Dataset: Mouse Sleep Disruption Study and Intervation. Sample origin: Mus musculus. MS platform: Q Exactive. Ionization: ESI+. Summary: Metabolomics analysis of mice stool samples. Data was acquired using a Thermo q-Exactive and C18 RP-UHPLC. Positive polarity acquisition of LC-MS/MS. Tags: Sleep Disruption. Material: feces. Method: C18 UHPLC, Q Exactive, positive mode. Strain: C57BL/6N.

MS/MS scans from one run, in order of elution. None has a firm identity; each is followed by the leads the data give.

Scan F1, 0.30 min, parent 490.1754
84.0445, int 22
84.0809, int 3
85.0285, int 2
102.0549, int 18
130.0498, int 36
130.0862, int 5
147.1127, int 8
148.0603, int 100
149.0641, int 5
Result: Probably not a sample metabolite as such: magnesium adduct ion, MgC17H30N4O11+.

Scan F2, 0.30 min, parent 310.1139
60.0448, int 27 [C2H6NO+]
70.0654, int 20 [C4H8N+]
81.0336, int 19 [C5H5O+]
84.0445, int 30 [C4H6NO+]
84.0809, int 60 [C5H10N+]
85.0285, int 31 [C4H5O2+]
97.0284, int 44 [C5H5O2+]
102.0913, int 30 [C5H12NO+]
112.0393, int 22 [C5H6NO2+ loss of C6H14O7]
121.0283, int 82 [C7H5O2+ loss of C4H15NO7]
126.0549, int 26 [C6H8NO2+ loss of C5H12O7]
128.0705, int 32 [C6H10NO2+ loss of C5H10O7]
130.0498, int 47 [C5H8NO3+ loss of C6H12O6]
130.0862, int 35 [C6H12NO2+ loss of C5H8O7]
136.0392, int 24 [C7H6NO2+ loss of C4H14O7]
148.0603, int 35 [C5H10NO4+ loss of C6H10O5]
151.0389, int 21 [C8H7O3+ loss of C3H13NO6]
167.0338, int 58 [C8H7O4+ loss of C3H13NO5]
172.0603, int 20 [C7H10NO4+ loss of C4H10O5]
179.0338, int 23 [C9H7O4+ loss of C2H13NO5]
188.0739, int 22
196.0601, int 24 [C9H10NO4+ loss of C2H10O5]
197.0444, int 41 [C9H9O5+ loss of C2H11NO4]
208.0604, int 21 [C10H10NO4+ loss of CH10O5]
225.1232, int 24
226.0710, int 45 [C10H12NO5+ loss of CH8O4]
274.0913, int 100 [C11H16NO7+ loss of 2 H2O]
292.1021, int 95 [C11H18NO8+ loss of H2O]
Result: Tentatively N-acetylneuraminate, CC(=O)NC1C(O)CC(O)(C(=O)O)OC1C(O)C(O)CO (C11H19NO9, [M+H]+). Likely class: Organooxygen compounds.
Chance of each structure for C11H19NO9 [M+H]+: 60% N-acetylneuraminate, CC(=O)NC1C(O)CC(O)(C(=O)O)OC1C(O)C(O)CO; 8% Aceneuramic acid, CC(=O)NC(C(O)CC(=O)C(=O)O)C(O)C(O)C(O)CO; 4% CC(=O)NC(C(O)C(O)CO)C1OC(O)(C(=O)O)CC1O; 3% CC(=O)NC1C(O)CC2(OC1C(O)C(O)CO)OC2(O)O; 25% something else

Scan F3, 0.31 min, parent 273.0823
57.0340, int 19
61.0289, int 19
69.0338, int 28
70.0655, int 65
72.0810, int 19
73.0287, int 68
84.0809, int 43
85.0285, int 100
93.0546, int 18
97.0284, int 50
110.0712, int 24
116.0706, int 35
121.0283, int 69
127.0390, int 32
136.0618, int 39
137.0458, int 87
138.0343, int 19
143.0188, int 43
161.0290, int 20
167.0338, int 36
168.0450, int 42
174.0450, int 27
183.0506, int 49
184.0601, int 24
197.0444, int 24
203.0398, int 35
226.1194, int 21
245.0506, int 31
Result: The ion at 137.0458 would be the monomer if this is a proton-bound dimer. Losses from the precursor: C2H4 to 245.0506. Small ions: 116.0706 C5H10NO2+, 93.0546 C3H9O3+, 73.0287 C3H5O2+, 72.0810 C4H10N+, 70.0655 C4H8N+, 69.0338 C4H5O+, 61.0289 C2H5O2+, 57.0340 C3H5O+. Often a marker: 70.0655 (proline immonium); isomers are possible. Ranked ion formulas (unconfirmed): C9H13N4O6+ (82% of fragment height).

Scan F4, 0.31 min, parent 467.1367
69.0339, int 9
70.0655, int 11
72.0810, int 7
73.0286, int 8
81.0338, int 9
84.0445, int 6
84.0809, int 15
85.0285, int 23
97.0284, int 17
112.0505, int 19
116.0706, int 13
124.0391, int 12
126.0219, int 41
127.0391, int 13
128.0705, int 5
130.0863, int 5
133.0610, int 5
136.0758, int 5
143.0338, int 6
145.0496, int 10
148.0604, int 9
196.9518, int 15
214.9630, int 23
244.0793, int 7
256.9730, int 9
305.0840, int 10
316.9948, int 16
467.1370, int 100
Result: Losses from the precursor: C6H10O5 to 305.0840. Small ions: 136.0758 C8H10NO+, 127.0391 C6H7O3+, 116.0706 C5H10NO2+, 85.0285 C4H5O2+, 84.0809 C5H10N+, 84.0445 C4H6NO+, 81.0338 C5H5O+, 73.0286 C3H5O2+, 72.0810 C4H10N+, 70.0655 C4H8N+, 69.0339 C4H5O+. Often a marker: 84.0809 (lysine or pipecolate immonium), 84.0445 (glutamate or glutamine fragment), 70.0655 (proline immonium); isomers are possible.

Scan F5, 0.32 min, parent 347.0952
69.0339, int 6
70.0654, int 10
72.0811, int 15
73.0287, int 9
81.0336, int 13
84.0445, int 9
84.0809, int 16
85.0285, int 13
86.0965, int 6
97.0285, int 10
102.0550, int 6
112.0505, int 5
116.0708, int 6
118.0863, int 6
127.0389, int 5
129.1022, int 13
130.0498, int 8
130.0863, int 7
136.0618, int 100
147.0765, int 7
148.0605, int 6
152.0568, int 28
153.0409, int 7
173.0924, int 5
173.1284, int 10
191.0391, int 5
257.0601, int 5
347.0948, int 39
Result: Small ions: 147.0765 C5H11N2O3+, 130.0863 C6H12NO2+, 130.0498 C5H8NO3+, 118.0863 C5H12NO2+, 116.0708 C5H10NO2+, 102.0550 C4H8NO2+, 86.0965 C5H12N+, 85.0285 C4H5O2+, 84.0809 C5H10N+, 84.0445 C4H6NO+, 81.0336 C5H5O+, 73.0287 C3H5O2+, 72.0811 C4H10N+, 70.0654 C4H8N+, 69.0339 C4H5O+. Often a marker: 84.0809 (lysine or pipecolate immonium); isomers are possible.

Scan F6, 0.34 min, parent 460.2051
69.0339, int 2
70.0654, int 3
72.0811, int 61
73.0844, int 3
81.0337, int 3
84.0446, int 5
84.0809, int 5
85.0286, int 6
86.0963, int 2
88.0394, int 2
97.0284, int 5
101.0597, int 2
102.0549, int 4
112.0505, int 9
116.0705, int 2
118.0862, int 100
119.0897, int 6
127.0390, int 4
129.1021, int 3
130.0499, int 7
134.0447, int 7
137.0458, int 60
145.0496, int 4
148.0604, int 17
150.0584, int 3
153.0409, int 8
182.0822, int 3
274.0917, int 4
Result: Small ions: 130.0499 C5H8NO3+, 118.0862 C5H12NO2+, 85.0286 C4H5O2+, 84.0809 C5H10N+, 84.0446 C4H6NO+, 72.0811 C4H10N+.

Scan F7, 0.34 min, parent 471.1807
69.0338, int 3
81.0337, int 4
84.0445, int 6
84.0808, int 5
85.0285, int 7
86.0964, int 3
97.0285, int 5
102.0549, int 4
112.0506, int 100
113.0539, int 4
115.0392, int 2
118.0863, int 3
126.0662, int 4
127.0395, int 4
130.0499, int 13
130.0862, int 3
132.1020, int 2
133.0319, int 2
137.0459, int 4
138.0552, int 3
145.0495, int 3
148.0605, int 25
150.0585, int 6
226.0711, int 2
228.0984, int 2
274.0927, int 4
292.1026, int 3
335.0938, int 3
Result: Small ions: 130.0499 C5H8NO3+, 97.0285 C5H5O2+, 85.0285 C4H5O2+, 84.0445 C4H6NO+.

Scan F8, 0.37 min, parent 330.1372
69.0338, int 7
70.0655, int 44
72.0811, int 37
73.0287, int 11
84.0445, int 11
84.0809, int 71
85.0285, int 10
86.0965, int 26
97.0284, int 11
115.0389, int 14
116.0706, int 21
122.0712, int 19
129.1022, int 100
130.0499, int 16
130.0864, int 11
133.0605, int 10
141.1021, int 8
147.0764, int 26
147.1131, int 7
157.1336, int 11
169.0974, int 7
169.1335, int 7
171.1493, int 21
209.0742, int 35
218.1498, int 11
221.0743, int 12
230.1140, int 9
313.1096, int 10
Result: Small ions: 147.0764 C5H11N2O3+, 130.0864 C6H12NO2+, 130.0499 C5H8NO3+, 116.0706 C5H10NO2+, 115.0389 C5H7O3+, 86.0965 C5H12N+, 85.0285 C4H5O2+, 84.0809 C5H10N+, 84.0445 C4H6NO+, 73.0287 C3H5O2+, 72.0811 C4H10N+, 70.0655 C4H8N+, 69.0338 C4H5O+. Often a marker: 86.0965 (leucine or isoleucine immonium), 84.0809 (lysine or pipecolate immonium), 70.0655 (proline immonium); isomers are possible.

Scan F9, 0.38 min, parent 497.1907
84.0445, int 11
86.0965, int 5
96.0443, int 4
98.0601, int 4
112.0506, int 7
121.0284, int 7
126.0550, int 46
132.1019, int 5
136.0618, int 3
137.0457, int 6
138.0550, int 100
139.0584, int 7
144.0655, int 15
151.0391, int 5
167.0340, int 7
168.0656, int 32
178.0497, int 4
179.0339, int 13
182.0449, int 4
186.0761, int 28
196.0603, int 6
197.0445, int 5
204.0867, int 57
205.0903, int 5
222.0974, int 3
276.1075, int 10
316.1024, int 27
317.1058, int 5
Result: Small ions: 168.0656 C8H10NO3+, 144.0655 C6H10NO3+, 86.0965 C5H12N+, 84.0445 C4H6NO+.

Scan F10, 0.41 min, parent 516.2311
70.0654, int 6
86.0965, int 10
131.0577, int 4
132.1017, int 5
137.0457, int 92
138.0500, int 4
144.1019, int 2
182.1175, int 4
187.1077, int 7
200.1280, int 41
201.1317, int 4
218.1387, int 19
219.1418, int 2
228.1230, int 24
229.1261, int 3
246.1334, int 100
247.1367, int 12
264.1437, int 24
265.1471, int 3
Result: Small ions: 86.0965 C5H12N+, 70.0654 C4H8N+.

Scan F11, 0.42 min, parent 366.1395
60.0448, int 25 [C2H6NO+]
70.0655, int 15 [C4H8N+]
84.0809, int 11 [C5H10N+]
85.0285, int 15 [C4H5O2+]
86.0965, int 28 [C5H12N+]
110.0713, int 15
121.0284, int 71 [C7H5O2+]
122.0599, int 11 [C7H8NO+]
123.0439, int 11 [C7H7O2+]
126.0549, int 14 [C6H8NO2+]
138.0550, int 33 [C7H8NO2+]
150.0551, int 21 [C8H8NO2+]
151.0390, int 51 [C8H7O3+]
164.1071, int 14 [C10H14NO+]
166.0501, int 13 [C8H8NO3+]
167.0339, int 46 [C8H7O4+ loss of C6H17NO6]
168.0656, int 13 [C8H10NO3+ loss of C6H14O7]
178.0498, int 24 [C9H8NO3+ loss of C5H16O7]
179.0339, int 100 [C9H7O4+ loss of C5H17NO6]
180.0375, int 11
182.0448, int 27 [C8H8NO4+ loss of C6H16O6]
196.0604, int 34 [C9H10NO4+ loss of C5H14O6]
197.0446, int 37 [C9H9O5+ loss of C5H15NO5]
200.1281, int 16 [C10H18NO3+ loss of C4H6O7]
256.0811, int 12 [C11H14NO6+ loss of C3H10O4]
257.0638, int 11
311.1587, int 27
316.1023, int 59 [C13H18NO8+ loss of CH6O2]
Result: [M+H]+ of C14H23NO10; a weak lead is N-acetyl-9-O-acetyl-2-O-methyl-alpha-neuraminic acid, COC1(C(=O)O)CC(O)C(NC(C)=O)C(C(O)C(O)COC(C)=O)O1 or something close to it. Likely class: Organooxygen compounds.
Chance of each structure for C14H23NO10 [M+H]+: 35% N-acetyl-9-O-acetyl-2-O-methyl-alpha-neuraminic acid, COC1(C(=O)O)CC(O)C(NC(C)=O)C(C(O)C(O)COC(C)=O)O1; 7% COC(COC(C)=O)C(O)C1OC(O)(C(=O)O)CC(O)C1NC(C)=O; 5% COC1(C(=O)O)CC(OC(C)=O)C(NC(C)=O)C(C(O)C(O)CO)O1; 3% COC(CO)C(O)C1OC(O)(C(=O)O)CC(OC(C)=O)C1NC(C)=O; 50% something else

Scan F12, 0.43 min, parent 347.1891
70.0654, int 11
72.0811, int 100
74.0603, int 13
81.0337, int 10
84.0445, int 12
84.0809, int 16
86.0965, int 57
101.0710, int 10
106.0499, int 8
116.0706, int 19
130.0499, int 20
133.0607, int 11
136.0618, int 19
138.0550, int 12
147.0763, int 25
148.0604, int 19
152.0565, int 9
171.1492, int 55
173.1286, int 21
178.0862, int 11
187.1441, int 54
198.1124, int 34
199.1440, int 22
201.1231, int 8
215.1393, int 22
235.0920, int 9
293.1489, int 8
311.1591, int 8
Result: Small ions: 147.0763 C5H11N2O3+, 138.0550 C7H8NO2+, 130.0499 C5H8NO3+, 116.0706 C5H10NO2+, 106.0499 C3H8NO3+, 101.0710 C4H9N2O+, 86.0965 C5H12N+, 84.0809 C5H10N+, 84.0445 C4H6NO+, 81.0337 C5H5O+, 74.0603 C3H8NO+, 72.0811 C4H10N+, 70.0654 C4H8N+. Often a marker: 86.0965 (leucine or isoleucine immonium), 84.0809 (lysine or pipecolate immonium); isomers are possible.

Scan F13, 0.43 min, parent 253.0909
104.1071, int 2
117.0546, int 5 [C5H9O3+ loss of C5H4N4O]
118.0651, int 3
136.0618, int 40
137.0458, int 100 [C5H5N4O+ loss of C5H8O3]
138.0500, int 5
161.0710, int 6 [C9H9N2O+ loss of CH4N2O3]
172.0393, int 4
207.0764, int 6
208.0609, int 5
Result: C10H13N4O4+; most likely C10H12N4O4 as [M+H]+. No structure assigned.
Chance of each structure for C10H12N4O4 [M+H]+: 20% Deoxyinosine, O=c1[nH]cnc2c1ncn2C1CC(O)C(CO)O1; 3% O=c1[nH]cnc2c1ncn2C1OC(CO)CC1O; 77% something else

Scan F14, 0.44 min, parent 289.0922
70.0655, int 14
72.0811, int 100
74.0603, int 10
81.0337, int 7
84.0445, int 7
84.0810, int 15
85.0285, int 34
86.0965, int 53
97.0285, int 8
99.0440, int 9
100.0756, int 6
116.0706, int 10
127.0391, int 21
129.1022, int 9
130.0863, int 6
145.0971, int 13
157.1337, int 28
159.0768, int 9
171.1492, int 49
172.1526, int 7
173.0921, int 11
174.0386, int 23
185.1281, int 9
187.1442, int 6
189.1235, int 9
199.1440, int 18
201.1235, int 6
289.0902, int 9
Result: Losses from the precursor: C6H10O5 to 127.0391. Small ions: 130.0863 C6H12NO2+, 127.0391 C6H7O3+, 116.0706 C5H10NO2+, 86.0965 C5H12N+, 85.0285 C4H5O2+, 84.0810 C5H10N+, 84.0445 C4H6NO+, 81.0337 C5H5O+, 74.0603 C3H8NO+, 72.0811 C4H10N+, 70.0655 C4H8N+. Often a marker: 86.0965 (leucine or isoleucine immonium), 84.0810 (lysine or pipecolate immonium); isomers are possible.

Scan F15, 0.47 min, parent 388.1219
70.0654, int 42 [C4H8N+]
72.0811, int 50 [C4H10N+]
74.0603, int 10 [C3H8NO+]
84.0446, int 30 [C4H6NO+]
84.0809, int 54 [C5H10N+]
86.0965, int 100 [C5H12N+]
101.0710, int 10
102.0550, int 15 [C4H8NO2+]
116.0705, int 28 [C5H10NO2+]
120.0807, int 32 [C8H10N+]
129.0657, int 11
129.1022, int 41
130.0498, int 27 [C5H8NO3+]
131.1180, int 11
138.0551, int 13 [C7H8NO2+]
143.1180, int 10
147.0763, int 22
148.0607, int 20 [C5H10NO4+]
166.0865, int 29 [C9H12NO2+]
173.0921, int 9
187.1082, int 14 [C11H16NaO+]
189.1233, int 10
196.1444, int 24
197.1289, int 23
201.0865, int 27
225.1241, int 12
242.1491, int 19
356.0946, int 29 [C13H19NNaO9+ loss of CH4O]
Result: C14H23NNaO10+; most likely C14H23NO10 as [M+Na]+. No structure assigned. Likely class: Organooxygen compounds. Another ion of the same compound would help confirm this.

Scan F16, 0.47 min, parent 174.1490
55.9349, int 8
58.0656, int 7 [C3H8N+ loss of C6H12O2]
60.0561, int 6
60.0812, int 19 [C3H10N+ loss of C6H10O2]
69.0338, int 10 [C4H5O+ loss of C5H15NO]
70.0654, int 11 [C4H8N+ loss of C5H12O2]
72.0811, int 17 [C4H10N+ loss of C5H10O2]
84.0808, int 9 [C5H10N+ loss of C4H10O2]
85.0285, int 18 [C4H5O2+ loss of C5H15N]
86.0965, int 40 [C5H12N+ loss of C4H8O2]
97.0284, int 9
99.0440, int 28
100.0754, int 6 [C5H10NO+ loss of C4H10O]
105.9349, int 11
114.0550, int 6
114.0913, int 61 [C6H12NO+ loss of C3H8O]
115.0389, int 5
116.0706, int 5 [C5H10NO2+ loss of C4H10]
122.0191, int 11
123.9454, int 8
128.0705, int 8
128.1068, int 11 [C7H14NO+ loss of C2H6O]
128.9506, int 26
131.1178, int 31
146.9612, int 14
150.0143, int 18
156.1382, int 13 [C9H18NO+ loss of H2O]
174.1488, int 100 [C9H20NO2+ (precursor)]
Result: Best ion formula, uncertain: C9H20NO2+. This scan alone may not settle the call.
Chance of each structure: 20% Muscarine, CC1OC(C[N+](C)(C)C)CC1O as [M]+; 3% 1-ethoxy-1-piperidin-1-ylethanol, CCOC(C)(O)N1CCCCC1 as [M+H]+; 77% something else

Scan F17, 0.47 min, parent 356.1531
69.0339, int 23 [C4H5O+]
70.0655, int 71
72.0810, int 18
73.0288, int 21 [C3H5O2+]
84.0445, int 22
84.0809, int 47
85.0284, int 14 [C4H5O2+]
86.0965, int 20
97.0284, int 89 [C5H5O2+]
101.0710, int 14
110.0712, int 12
114.0550, int 38
115.0390, int 100 [C5H7O3+]
116.0706, int 32
120.0808, int 15
129.1021, int 29
130.0863, int 14
131.0816, int 22
133.0494, int 9 [C5H9O4+]
136.0756, int 11
140.0681, int 9
147.0764, int 10
157.0496, int 8 [C7H9O4+ loss of C6H17NO6]
166.0859, int 11 [C9H12NO2+ loss of C4H14O8]
175.0600, int 21 [C7H11O5+ loss of C6H15NO5]
211.0594, int 13 [C10H11O5+ loss of C3H15NO5]
224.0774, int 10 [C7H14NO7+ loss of C6H12O3]
225.0870, int 20
Result: Best ion formula, uncertain: C13H26NO10+. This scan alone may not settle the call.

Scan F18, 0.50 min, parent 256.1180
70.0654, int 39 [C4H8N+ loss of C8H10O5]
72.0811, int 11 [C4H10N+ loss of C8H8O5]
74.0241, int 7 [C2H4NO2+ loss of C10H14O3]
82.0653, int 5 [C5H8N+ loss of C7H10O5]
84.0446, int 7 [C4H6NO+ loss of C8H12O4]
84.0809, int 23 [C5H10N+ loss of C7H8O5]
85.0650, int 5 [C5H9O+ loss of C7H9NO4]
86.0966, int 20 [C5H12N+ loss of C7H6O5]
98.0603, int 6 [C5H8NO+ loss of C7H10O4]
100.0755, int 10 [C5H10NO+ loss of C7H8O4]
110.0717, int 8
114.0554, int 6 [C5H8NO2+ loss of C7H10O3]
114.0917, int 7 [C6H12NO+ loss of C6H6O4]
116.0706, int 20 [C5H10NO2+ loss of C7H8O3]
120.0804, int 9 [C8H10N+ loss of C4H8O5]
126.0550, int 17 [C6H8NO2+ loss of C6H10O3]
133.0313, int 10
142.0979, int 6
160.1090, int 9
195.1136, int 6
195.1504, int 7
196.0971, int 5 [C10H14NO3+ loss of C2H4O2]
197.1283, int 51
198.1124, int 100 [C10H16NO3+ loss of C2H2O2]
210.1118, int 23 [C11H16NO3+ loss of CH2O2]
221.0928, int 7
239.1038, int 9
256.1170, int 66 [C12H18NO5+ (precursor)]
Result: Best ion formula, uncertain: C12H18NO5+.

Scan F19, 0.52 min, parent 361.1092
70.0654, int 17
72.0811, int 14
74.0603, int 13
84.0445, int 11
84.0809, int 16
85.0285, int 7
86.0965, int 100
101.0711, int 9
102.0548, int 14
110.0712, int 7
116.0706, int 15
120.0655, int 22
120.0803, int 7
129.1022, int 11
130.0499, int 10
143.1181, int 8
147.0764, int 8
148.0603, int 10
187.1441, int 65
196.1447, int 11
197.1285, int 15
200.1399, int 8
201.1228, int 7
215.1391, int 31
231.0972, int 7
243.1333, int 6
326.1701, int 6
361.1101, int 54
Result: Small ions: 147.0764 C5H11N2O3+, 143.1181 C7H15N2O+, 130.0499 C5H8NO3+, 120.0803 C8H10N+, 120.0655 C4H10NO3+, 116.0706 C5H10NO2+, 102.0548 C4H8NO2+, 101.0711 C4H9N2O+, 86.0965 C5H12N+, 85.0285 C4H5O2+, 84.0809 C5H10N+, 84.0445 C4H6NO+, 74.0603 C3H8NO+, 72.0811 C4H10N+, 70.0654 C4H8N+. Often a marker: 86.0965 (leucine or isoleucine immonium), 84.0809 (lysine or pipecolate immonium), 70.0654 (proline immonium); isomers are possible.
